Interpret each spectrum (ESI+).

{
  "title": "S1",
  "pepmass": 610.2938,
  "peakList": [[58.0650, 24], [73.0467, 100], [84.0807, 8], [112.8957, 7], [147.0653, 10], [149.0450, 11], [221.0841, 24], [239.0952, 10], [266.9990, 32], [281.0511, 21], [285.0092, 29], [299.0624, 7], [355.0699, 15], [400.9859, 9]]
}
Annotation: Fragments with one fitting formula: 147.0653 C6H11O4+, 84.0807 C5H10N+, 58.0650 C3H8N+. Formula: undetermined. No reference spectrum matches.

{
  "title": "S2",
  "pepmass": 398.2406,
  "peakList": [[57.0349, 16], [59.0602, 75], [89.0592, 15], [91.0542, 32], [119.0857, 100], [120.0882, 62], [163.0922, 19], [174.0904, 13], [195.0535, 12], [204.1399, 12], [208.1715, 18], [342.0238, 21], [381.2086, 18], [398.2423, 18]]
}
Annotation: Fragments with one fitting formula: 119.0857 C9H11+, 91.0542 C7H7+, 89.0592 C4H9O2+, 59.0602 C2H7N2+. Commonly read as 91.0542 (benzyl or tropylium), though other structures fit. Formula: undetermined. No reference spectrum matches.

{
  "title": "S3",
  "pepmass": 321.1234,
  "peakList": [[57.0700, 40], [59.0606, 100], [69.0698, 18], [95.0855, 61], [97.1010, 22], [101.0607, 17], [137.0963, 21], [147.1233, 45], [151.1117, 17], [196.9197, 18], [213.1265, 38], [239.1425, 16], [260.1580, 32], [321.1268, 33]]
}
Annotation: Fragments with one fitting formula: 151.1117 C10H15O+, 147.1233 C5H15N4O+, 137.0963 C9H13O+, 97.1010 C7H13+, 95.0855 C7H11+, 69.0698 C5H9+, 59.0606 C2H7N2+, 57.0700 C4H9+. Formula: undetermined. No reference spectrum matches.

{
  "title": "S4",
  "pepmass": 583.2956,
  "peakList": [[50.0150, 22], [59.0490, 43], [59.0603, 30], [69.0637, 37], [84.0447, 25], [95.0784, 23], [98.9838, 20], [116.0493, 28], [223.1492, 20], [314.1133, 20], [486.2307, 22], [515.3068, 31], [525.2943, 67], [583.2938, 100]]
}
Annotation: Fragments with one fitting formula: 116.0493 C8H6N+, 84.0447 C4H6NO+, 59.0603 C2H7N2+, 59.0490 C3H7O+. Commonly read as 84.0447 (glutamate or glutamine fragment), though other structures fit. Formula: undetermined. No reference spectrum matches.

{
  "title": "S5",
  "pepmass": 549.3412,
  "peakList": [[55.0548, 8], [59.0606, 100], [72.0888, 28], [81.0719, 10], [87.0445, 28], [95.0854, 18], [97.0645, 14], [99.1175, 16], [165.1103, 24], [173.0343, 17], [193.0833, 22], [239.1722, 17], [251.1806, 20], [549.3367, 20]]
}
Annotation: Fragments with one fitting formula: 99.1175 C7H15+, 95.0854 C7H11+, 87.0445 C4H7O2+, 59.0606 C2H7N2+, 55.0548 C4H7+. Formula: undetermined. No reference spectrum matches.

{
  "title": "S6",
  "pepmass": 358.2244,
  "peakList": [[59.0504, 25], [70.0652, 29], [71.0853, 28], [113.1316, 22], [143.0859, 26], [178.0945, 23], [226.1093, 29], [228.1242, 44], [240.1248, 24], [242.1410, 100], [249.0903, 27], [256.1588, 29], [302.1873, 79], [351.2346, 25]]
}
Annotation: Fragments with one fitting formula: 143.0859 C11H11+, 71.0853 C5H11+, 70.0652 C4H8N+. Commonly read as 70.0652 (proline immonium), though other structures fit. Formula: undetermined. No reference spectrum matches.

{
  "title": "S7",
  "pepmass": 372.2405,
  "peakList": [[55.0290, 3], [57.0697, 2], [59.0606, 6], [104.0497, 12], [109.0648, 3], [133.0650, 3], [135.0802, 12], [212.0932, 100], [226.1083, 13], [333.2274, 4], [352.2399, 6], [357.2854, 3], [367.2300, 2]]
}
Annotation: Fragments with one fitting formula: 135.0802 C9H11O+, 104.0497 C7H6N+, 59.0606 C2H7N2+. Ranked ion formulas (unconfirmed): C20H30N5O2+, score 0.18. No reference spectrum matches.

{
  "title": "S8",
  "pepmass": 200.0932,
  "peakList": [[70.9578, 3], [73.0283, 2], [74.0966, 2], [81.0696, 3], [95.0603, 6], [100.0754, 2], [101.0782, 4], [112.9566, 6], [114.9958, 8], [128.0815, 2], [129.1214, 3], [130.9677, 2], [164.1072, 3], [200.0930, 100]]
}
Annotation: Fragments with one fitting formula: 95.0603 C5H7N2+, 81.0696 C6H9+, 74.0966 C4H12N+, 73.0283 C3H5O2+. Formula: undetermined. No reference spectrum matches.

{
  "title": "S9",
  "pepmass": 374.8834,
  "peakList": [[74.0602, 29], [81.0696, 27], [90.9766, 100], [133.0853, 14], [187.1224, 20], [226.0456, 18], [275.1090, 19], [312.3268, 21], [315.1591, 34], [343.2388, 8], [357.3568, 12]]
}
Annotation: Fragments with one fitting formula: 81.0696 C6H9+, 74.0602 C3H8NO+. Formula: undetermined. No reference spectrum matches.

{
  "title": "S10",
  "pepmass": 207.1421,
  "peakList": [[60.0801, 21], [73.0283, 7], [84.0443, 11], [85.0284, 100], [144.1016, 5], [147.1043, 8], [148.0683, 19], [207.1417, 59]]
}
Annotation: Mass differences fit C3H9N to 148.0683. Formula: undetermined. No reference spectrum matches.

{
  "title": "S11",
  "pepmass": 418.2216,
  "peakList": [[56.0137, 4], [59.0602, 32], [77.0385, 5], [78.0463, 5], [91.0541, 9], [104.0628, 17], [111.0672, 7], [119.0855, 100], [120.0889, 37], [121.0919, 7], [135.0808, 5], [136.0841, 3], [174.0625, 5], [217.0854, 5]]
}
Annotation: Fragments with one fitting formula: 135.0808 C9H11O+, 119.0855 C9H11+, 91.0541 C7H7+, 59.0602 C2H7N2+. Formula: undetermined. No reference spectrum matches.

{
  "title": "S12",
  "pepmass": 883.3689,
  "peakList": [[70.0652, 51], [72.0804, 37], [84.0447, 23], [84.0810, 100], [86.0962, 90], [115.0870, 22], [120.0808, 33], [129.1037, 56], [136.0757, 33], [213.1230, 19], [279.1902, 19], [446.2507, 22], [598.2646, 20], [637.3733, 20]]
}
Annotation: Fragments with one fitting formula: 136.0757 C8H10NO+, 120.0808 C8H10N+, 115.0870 C5H11N2O+, 86.0962 C5H12N+, 84.0810 C5H10N+, 84.0447 C4H6NO+, 72.0804 C4H10N+, 70.0652 C4H8N+. Commonly read as 136.0757 (tyrosine immonium), 120.0808 (phenylalanine immonium), 86.0962 (leucine or isoleucine immonium), though other structures fit. Formula: undetermined. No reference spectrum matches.

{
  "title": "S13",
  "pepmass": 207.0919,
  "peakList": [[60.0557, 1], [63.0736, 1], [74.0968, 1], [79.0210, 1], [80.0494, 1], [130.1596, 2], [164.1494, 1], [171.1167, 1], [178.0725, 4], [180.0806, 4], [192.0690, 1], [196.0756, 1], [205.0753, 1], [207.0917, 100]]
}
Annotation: Likely formula C14H10N2 ([M+H]+, ion C14H11N2+).

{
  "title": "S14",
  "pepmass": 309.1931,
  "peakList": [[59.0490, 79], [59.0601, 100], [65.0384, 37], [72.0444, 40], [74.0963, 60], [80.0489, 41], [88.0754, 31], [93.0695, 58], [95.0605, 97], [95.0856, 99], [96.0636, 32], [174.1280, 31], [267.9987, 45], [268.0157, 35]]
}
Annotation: Tentative composition C15H25N4O3+. This spectrum alone may not be enough to confirm it.
Peak assignments: 174.1280 = C12H16N+; 95.0856 = C7H11+; 95.0605 = C5H7N2+; 93.0695 = C7H9+; 88.0754 = C4H10NO+; 80.0489 = C5H6N+; 74.0963 = C4H12N+; 72.0444 = C3H6NO+; 65.0384 = C5H5+; 59.0601 = C2H7N2+; 59.0490 = C3H7O+

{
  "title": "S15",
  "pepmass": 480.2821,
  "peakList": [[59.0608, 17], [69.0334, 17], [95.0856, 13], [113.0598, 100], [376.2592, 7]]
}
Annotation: Fragments with one fitting formula: 113.0598 C6H9O2+, 95.0856 C7H11+, 69.0334 C4H5O+, 59.0608 C2H7N2+. Ranked ion formulas (unconfirmed): C23H38N5O6+, score 0.19. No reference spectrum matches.

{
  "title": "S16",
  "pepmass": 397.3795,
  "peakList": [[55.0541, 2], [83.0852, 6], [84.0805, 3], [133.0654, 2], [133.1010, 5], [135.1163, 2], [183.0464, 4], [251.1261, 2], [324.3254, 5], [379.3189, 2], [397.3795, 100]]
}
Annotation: Tentative composition C24H49N2O2+.
Structure candidates, most likely first: 6-amino-2-[[(Z)-octadec-9-enyl]amino]hexanoic acid, CCCCCCCCC=CCCCCCCCCNC(CCCCN)C(=O)O as [M+H]+ 20%; CCCCCCC(O)CC=CCCCCCCCC(=O)NCCC[N+](C)(C)C as [M]+ 4%; other 76%
Peak assignments: 397.3795 = C24H49N2O2+ (precursor); 324.3254 = C21H42NO+ loss of C3H7NO; 135.1163 = C10H15+; 133.1010 = C10H13+; 133.0654 = C9H9O+; 84.0805 = C5H10N+; 83.0852 = C6H11+; 55.0541 = C4H7+

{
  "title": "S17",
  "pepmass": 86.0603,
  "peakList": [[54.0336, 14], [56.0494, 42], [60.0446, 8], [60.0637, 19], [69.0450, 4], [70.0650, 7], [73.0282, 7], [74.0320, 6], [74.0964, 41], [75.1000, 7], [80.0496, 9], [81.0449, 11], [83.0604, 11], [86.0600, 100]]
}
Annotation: Likely formula C4H7NO ([M+H]+, ion C4H8NO+).

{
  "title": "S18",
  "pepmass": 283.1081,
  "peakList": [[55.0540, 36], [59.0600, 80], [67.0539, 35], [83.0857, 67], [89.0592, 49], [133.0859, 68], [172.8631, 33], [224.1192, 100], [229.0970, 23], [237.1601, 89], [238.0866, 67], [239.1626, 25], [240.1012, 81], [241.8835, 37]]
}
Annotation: Tentative composition C16H15N2O3+. This spectrum alone may not be enough to confirm it.

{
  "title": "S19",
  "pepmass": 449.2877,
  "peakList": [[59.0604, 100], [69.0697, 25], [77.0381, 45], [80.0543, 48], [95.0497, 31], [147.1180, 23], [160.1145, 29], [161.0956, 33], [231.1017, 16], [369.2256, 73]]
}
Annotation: Fragments with one fitting formula: 95.0497 C6H7O+, 77.0381 C6H5+, 69.0697 C5H9+, 59.0604 C2H7N2+. Formula: undetermined. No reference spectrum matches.

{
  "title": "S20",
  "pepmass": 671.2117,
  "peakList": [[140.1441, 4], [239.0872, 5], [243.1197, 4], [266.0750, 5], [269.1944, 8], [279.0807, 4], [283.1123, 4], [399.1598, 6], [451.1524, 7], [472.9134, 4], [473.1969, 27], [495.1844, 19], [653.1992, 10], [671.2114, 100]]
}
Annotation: Mass differences fit H2O to 653.1992. Fragments with one fitting formula: 140.1441 C9H18N+. Formula: undetermined. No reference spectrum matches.

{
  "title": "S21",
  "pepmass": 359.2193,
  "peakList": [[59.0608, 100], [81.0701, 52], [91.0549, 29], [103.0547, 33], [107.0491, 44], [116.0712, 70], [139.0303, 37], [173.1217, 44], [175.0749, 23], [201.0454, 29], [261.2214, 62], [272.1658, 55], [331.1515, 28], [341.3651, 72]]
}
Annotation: Fragments with one fitting formula: 116.0712 C5H10NO2+, 107.0491 C7H7O+, 103.0547 C8H7+, 91.0549 C7H7+, 81.0701 C6H9+, 59.0608 C2H7N2+. Commonly read as 91.0549 (benzyl or tropylium), though other structures fit. Formula: undetermined. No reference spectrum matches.

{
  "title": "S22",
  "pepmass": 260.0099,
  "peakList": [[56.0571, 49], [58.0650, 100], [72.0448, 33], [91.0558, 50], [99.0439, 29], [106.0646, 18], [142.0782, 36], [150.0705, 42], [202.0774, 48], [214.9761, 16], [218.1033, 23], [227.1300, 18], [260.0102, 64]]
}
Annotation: Fragments with one fitting formula: 58.0650 C3H8N+. Formula: undetermined. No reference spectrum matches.

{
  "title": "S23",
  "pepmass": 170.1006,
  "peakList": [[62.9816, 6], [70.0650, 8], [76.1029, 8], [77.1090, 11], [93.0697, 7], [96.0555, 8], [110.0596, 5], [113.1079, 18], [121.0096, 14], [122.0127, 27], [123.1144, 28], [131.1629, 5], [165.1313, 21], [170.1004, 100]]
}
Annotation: Fragments with one fitting formula: 93.0697 C7H9+, 70.0650 C4H8N+. Commonly read as 70.0650 (proline immonium), though other structures fit. Formula: undetermined. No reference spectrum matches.

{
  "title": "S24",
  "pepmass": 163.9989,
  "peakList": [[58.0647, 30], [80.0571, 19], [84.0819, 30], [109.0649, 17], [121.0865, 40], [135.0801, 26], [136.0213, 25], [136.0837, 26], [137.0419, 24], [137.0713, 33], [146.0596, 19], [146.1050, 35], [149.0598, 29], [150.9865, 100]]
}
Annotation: Formula: undetermined. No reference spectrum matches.

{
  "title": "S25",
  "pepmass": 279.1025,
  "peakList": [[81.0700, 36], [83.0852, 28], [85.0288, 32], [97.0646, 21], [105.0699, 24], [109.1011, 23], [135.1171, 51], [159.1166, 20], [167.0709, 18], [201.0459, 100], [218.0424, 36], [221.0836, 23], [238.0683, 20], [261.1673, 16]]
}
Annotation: Fragments with one fitting formula: 109.1011 C8H13+, 105.0699 C8H9+, 97.0646 C6H9O+, 85.0288 C4H5O2+, 83.0852 C6H11+, 81.0700 C6H9+. Formula: undetermined. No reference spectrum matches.

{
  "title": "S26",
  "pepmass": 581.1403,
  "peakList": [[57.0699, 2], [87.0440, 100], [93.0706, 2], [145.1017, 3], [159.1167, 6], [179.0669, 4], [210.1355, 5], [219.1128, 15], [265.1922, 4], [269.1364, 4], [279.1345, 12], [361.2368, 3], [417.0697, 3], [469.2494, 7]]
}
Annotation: Tentative composition C23H26ClN6O10+.
Structure candidates for C23H25ClN6O10 [M+H]+, most likely first: COc1cc(N=Nc2c(Cl)cc([N+](=O)[O-])cc2[N+](=O)[O-])c(NC(C)=O)cc1N(CCOC(C)=O)CCOC(C)=O 41%; other 59%
Peak assignments: 210.1355 = C9H16N5O+; 159.1167 = C12H15+; 87.0440 = C4H7O2+

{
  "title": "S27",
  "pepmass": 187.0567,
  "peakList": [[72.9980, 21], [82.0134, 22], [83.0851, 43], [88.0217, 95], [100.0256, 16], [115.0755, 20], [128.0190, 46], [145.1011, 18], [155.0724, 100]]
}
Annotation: Fragments with one fitting formula: 115.0755 C6H11O2+. Formula: undetermined. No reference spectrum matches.

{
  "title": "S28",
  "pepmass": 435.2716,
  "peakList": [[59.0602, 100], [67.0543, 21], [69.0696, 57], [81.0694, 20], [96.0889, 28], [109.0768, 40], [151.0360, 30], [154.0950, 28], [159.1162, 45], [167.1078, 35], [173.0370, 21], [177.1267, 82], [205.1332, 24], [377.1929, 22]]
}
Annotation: Fragments with one fitting formula: 159.1162 C12H15+, 81.0694 C6H9+, 69.0696 C5H9+, 67.0543 C5H7+, 59.0602 C2H7N2+. Formula: undetermined. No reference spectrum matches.

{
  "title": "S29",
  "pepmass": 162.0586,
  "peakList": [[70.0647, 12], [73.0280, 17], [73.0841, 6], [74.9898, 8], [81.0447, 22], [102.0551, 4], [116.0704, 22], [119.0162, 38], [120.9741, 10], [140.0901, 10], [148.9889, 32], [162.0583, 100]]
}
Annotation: Likely formula C6H11NO2S ([M+H]+, ion C6H12NO2S+).
Structure candidates for C6H11NO2S [M+H]+, most likely first: 5,5-Dimethyl-1,3-thiazolane-4-carboxylic acid, CC1(C)SCNC1C(=O)O 20%; 3-(aziridin-1-yl)thiolane 1,1-dioxide, O=S1(=O)CCC(N2CC2)C1 7%; 7,8-dihydro-6H-1,5,3,8-dioxathiazecine, C1=COCSCOCCN1 5%; other 68%
Peak assignments: 162.0583 = C6H12NO2S+ (precursor); 119.0162 = C4H7O2S+ loss of C2H5N; 116.0704 = C5H10NO2+ loss of CH2S; 102.0551 = C4H8NO2+ loss of C2H4S; 74.9898 = C2H3OS+ loss of C4H9NO; 73.0280 = C3H5O2+ loss of C3H7NS; 70.0647 = C4H8N+ loss of C2H4O2S
